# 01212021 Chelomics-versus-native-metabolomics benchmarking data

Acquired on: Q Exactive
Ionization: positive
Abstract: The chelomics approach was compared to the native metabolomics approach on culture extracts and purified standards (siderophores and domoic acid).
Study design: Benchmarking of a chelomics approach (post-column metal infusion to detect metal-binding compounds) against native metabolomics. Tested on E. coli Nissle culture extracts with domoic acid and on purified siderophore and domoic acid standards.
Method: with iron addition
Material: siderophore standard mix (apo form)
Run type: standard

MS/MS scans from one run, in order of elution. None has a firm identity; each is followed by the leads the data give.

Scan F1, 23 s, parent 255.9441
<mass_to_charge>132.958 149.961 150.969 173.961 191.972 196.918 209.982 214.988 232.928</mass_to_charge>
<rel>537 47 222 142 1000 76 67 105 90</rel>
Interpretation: Reads as inorganic or metal-containing ion.

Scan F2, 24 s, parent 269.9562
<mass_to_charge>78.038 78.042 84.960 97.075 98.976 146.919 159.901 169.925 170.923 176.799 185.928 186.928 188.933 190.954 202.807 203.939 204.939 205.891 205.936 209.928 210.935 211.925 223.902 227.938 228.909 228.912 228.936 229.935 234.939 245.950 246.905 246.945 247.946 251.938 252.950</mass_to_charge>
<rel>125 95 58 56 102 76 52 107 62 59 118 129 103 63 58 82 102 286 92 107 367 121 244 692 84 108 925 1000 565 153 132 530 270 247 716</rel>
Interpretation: Reads as inorganic or metal-containing ion.

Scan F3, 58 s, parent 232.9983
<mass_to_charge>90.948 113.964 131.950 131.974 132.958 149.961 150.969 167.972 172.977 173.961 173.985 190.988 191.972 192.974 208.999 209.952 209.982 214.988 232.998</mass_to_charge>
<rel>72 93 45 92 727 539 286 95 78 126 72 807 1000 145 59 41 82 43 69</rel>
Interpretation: Reads as inorganic or metal-containing ion.

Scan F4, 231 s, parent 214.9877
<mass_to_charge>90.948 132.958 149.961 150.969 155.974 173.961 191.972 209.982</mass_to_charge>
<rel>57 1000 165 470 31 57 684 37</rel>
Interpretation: Reads as inorganic or metal-containing ion.

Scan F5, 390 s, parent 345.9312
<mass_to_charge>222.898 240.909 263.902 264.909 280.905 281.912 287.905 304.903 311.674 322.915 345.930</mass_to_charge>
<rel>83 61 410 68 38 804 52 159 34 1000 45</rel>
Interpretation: Reads as inorganic or metal-containing ion.

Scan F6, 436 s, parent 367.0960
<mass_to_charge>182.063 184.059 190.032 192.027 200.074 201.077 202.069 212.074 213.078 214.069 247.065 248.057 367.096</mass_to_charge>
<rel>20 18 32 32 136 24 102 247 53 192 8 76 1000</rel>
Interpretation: Best ion formula, uncertain: C17H21N2O3S2+. The selected precursor is its M+2 isotope peak.

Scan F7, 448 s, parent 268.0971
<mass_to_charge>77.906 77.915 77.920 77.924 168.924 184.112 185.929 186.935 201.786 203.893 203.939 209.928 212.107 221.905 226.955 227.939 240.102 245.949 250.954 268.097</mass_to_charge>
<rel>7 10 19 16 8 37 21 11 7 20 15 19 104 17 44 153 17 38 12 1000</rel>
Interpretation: The ion is C16H14NO3+. This scan alone may not settle the call.

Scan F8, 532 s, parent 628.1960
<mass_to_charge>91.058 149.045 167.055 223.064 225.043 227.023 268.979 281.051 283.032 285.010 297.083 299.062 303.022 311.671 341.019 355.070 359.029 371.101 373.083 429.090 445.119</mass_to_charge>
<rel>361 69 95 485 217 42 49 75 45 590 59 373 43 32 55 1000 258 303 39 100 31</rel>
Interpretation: Reads as siloxane background ion.
